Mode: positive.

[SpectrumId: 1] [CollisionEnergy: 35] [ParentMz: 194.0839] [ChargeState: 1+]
71.0735(5)
72.0813(50) [C4H10N+]
123.0108(29) [C3H7O3S+]
135.0433(8)
141.0213(5)
147.0799(7)
194.0840(100) [C7H16NO3S+ precursor]
Result: Tentative composition C7H16NO3S+. Eluted at 1196 s.

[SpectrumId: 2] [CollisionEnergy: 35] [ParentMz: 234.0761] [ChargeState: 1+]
50.9027(4)
58.9841(5)
111.0443(7) [C6H7O2+]
112.0733(12) [C4H11NNaO+]
118.0596(5)
139.8153(4)
144.9926(100) [C3H6NaO3S+]
155.0703(10)
163.0033(6) [C3H8NaO4S+]
173.0807(21)
217.1058(23)
217.2155(5)
234.0751(31) [C7H17NNaO4S+ precursor]
Result: Tentatively C[N+](C)(CCO)CCCS(=O)(=O)[O-] (C7H17NO4S, [M+Na]+). Class: Organic sulfonic acids and derivatives. Eluted at 1199 s.
Chance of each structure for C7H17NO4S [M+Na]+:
0.58 C[N+](C)(CCO)CCCS(=O)(=O)[O-]
0.42 not listed

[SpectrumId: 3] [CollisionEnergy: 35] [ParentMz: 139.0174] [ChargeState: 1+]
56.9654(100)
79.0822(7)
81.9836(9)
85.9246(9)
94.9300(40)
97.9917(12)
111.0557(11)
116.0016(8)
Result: Likely inorganic or metal-containing ion. Eluted at 1200 s.

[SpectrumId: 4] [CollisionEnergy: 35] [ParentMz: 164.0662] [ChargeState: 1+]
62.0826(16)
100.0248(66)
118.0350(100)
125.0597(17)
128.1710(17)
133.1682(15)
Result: Probably not a sample metabolite as such: magnesium adduct ion, MgC6H10N3O+. A better scan would help confirm this. Eluted at 1203 s.

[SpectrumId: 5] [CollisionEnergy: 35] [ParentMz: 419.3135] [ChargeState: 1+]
57.0704(20) [C4H9+]
71.0859(45) [C5H11+]
85.1015(44) [C6H13+]
145.9139(6)
149.0230(100) [C8H5O3+]
150.0903(6)
216.1683(7)
230.7401(6)
274.8949(7)
298.8930(6)
Result: Ion C26H43O4+, likely [M+H]+ of C26H42O4; structure open. Class: Benzene and substituted derivatives. Eluted at 1203 s.
Chance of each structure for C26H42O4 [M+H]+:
0.30 Diisononyl phthalate, CC(C)CCCCCCOC(=O)c1ccccc1C(=O)OCCCCCCC(C)C
0.05 Bis(3,5,5-trimethylhexyl) phthalate, CC(CCOC(=O)c1ccccc1C(=O)OCCC(C)CC(C)(C)C)CC(C)(C)C
0.03 bis(2,4-dimethylheptyl) benzene-1,2-dicarboxylate, CCCC(C)CC(C)COC(=O)c1ccccc1C(=O)OCC(C)CC(C)CCC
0.62 not listed

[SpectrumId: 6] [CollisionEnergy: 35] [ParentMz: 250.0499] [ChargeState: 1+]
56.6373(7)
58.7288(8)
67.1381(8)
69.6760(9)
83.9420(9)
124.4267(10)
136.5302(10)
160.9669(100) [C3H6KO3S+]
250.0496(65) [C7H17KNO4S+ precursor]
Result: The ion is C7H17KNO4S+. Another ion of the same compound would help confirm this. Eluted at 1206 s.

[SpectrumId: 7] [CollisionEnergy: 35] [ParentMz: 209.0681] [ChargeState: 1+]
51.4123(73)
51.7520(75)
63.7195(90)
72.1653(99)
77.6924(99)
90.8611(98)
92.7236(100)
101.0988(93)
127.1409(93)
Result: Tentative composition C8H14KN2O2+. Another ion of the same compound would help confirm this. Much of the strong signal is not assigned to this ion. Eluted at 1206 s.

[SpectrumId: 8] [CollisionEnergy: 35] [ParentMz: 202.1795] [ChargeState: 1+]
53.9222(3)
62.0607(7) [C2H8NO+]
102.0915(36) [C5H12NO+]
138.8510(4)
154.0721(3)
198.1951(4)
202.1796(100) [C11H24NO2+ precursor]
Result: Likely 4-Hydroxy-1-(2-hydroxyethyl)-2,2,6,6-tetramethylpiperidine, CC1(C)CC(O)CC(C)(C)N1CCO (C11H23NO2, [M+H]+). Eluted at 1207 s.
Chance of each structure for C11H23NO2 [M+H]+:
0.75 4-Hydroxy-1-(2-hydroxyethyl)-2,2,6,6-tetramethylpiperidine, CC1(C)CC(O)CC(C)(C)N1CCO
0.25 not listed

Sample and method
Sample origin: Mus musculus
Mass spectrometer: Thermo Q Exactive Orbitrap
Time: embryonic day 15
Material: fetal brain
Treatment: 13C-glucose infusion of dam for 3 hours
Health: normal pregnancy (euglycemic)
Genotype: wild type dam
Sample: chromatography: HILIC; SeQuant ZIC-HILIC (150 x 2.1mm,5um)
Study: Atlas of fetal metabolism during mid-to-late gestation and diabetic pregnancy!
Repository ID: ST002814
